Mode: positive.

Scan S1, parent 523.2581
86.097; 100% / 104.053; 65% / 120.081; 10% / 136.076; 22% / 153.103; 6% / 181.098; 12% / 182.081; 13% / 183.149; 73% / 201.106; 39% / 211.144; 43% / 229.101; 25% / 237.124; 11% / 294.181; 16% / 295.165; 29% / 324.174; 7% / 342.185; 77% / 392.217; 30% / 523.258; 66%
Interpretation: Fragments with one fitting formula: 153.103 C8H13N2O+, 136.076 C8H10NO+, 120.081 C8H10N+, 86.097 C5H12N+. Retention 4.6 min.

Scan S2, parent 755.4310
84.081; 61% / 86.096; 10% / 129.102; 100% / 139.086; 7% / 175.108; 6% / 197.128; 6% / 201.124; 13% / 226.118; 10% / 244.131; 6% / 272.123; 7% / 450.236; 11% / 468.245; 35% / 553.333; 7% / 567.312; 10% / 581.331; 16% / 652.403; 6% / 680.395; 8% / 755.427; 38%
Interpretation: Fragments with one fitting formula: 129.102 C6H13N2O+, 86.096 C5H12N+, 84.081 C5H10N+. Retention 4.6 min.

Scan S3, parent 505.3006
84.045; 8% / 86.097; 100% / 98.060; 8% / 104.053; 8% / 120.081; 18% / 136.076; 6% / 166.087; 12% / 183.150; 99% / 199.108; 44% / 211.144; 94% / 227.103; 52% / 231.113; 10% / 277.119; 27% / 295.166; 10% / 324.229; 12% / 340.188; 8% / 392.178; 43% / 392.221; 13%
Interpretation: Tentatively Neuromedin N (1-4), CCC(C)C(N)C(=O)N1CCCC1C(=O)NC(Cc1ccc(O)cc1)C(=O)NC(C(=O)O)C(C)CC or a related isomer (C26H40N4O6, [M+H]+). Likely class: Polypeptides. Confidence 0.51. Retention 4.6 min.
Peaks:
  340.188 C16H26N3O5+
  324.229 C17H30N3O3+
  295.166 C15H23N2O4+
  277.119 C14H17N2O4+
  231.113 C13H15N2O2+
  227.103 C10H15N2O4+
  211.144 C11H19N2O2+
  199.108 C9H15N2O3+
  183.150 C10H19N2O+
  166.087 C9H12NO2+
  136.076 C8H10NO+
  120.081 C8H10N+
  98.060 C5H8NO+
  86.097 C5H12N+
  84.045 C4H6NO+

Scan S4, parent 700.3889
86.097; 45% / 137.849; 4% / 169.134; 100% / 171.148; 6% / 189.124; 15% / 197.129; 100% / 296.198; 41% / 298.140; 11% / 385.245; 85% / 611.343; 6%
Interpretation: Fragments with one fitting formula: 169.134 C9H17N2O+, 86.097 C5H12N+. Formula candidates: C40H51FN5O5+ (96% of fragment height). Retention 4.5 min.

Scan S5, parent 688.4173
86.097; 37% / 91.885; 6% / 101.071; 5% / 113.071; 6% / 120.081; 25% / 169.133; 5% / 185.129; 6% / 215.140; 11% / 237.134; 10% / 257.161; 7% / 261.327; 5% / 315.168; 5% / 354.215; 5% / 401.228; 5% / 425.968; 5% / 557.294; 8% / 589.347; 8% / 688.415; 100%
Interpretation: Fragments with one fitting formula: 120.081 C8H10N+, 113.071 C5H9N2O+, 101.071 C4H9N2O+, 86.097 C5H12N+. Retention 4.6 min.

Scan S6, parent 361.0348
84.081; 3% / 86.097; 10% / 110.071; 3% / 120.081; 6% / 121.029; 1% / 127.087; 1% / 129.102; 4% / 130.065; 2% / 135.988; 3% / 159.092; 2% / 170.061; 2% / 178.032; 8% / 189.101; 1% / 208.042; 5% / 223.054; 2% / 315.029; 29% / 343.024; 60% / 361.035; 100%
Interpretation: Precursor loses H2O to 343.024, CH2O2 to 315.029. Fragments with one fitting formula: 129.102 C6H13N2O+, 120.081 C8H10N+, 86.097 C5H12N+. Formula candidates: C12H13N2O9S+ (93% of fragment height). Retention 4.6 min.

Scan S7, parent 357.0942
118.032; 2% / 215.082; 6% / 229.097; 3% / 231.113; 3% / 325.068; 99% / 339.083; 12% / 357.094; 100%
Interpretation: C15H21N2O4S2+; most likely C15H20N2O4S2 as [M+H]+. No structure assigned. Confidence 0.71. Retention 4.5 min.
Peaks:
  357.094 C15H21N2O4S2+ precursor
  339.083 C15H19N2O3S2+
  325.068 C14H17N2O3S2+
  215.082 C12H11N2O2+
Structure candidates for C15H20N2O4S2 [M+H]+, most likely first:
  7% bisdethiobis(methylthio)gliotoxin, CSC1(CO)C(=O)N2C3C(=CC=CC3O)CC2(SC)C(=O)N1C
  4% COCCN1C(=S)N(c2ccccc2OC)C2CS(=O)(=O)CC21
  89% other

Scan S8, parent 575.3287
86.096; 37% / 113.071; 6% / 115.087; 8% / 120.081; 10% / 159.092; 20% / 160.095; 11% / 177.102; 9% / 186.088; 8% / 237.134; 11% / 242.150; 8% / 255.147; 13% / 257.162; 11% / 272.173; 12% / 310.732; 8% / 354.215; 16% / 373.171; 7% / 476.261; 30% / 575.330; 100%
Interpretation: Fragments with one fitting formula: 159.092 C10H11N2+, 120.081 C8H10N+, 115.087 C5H11N2O+, 113.071 C5H9N2O+, 86.096 C5H12N+. Retention 4.6 min.

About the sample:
Sample origin: Escherichia coli
Instrument: Q Exactive
Study design: Benchmarking of a chelomics approach (post-column metal infusion to detect metal-binding compounds) against native metabolomics. Tested on E. coli Nissle culture extracts with domoic acid and on purified siderophore and domoic acid standards.
Method: chelomics with zinc
Strain: Nissle
Material: culture extract
Treatment: domoic acid
Dataset: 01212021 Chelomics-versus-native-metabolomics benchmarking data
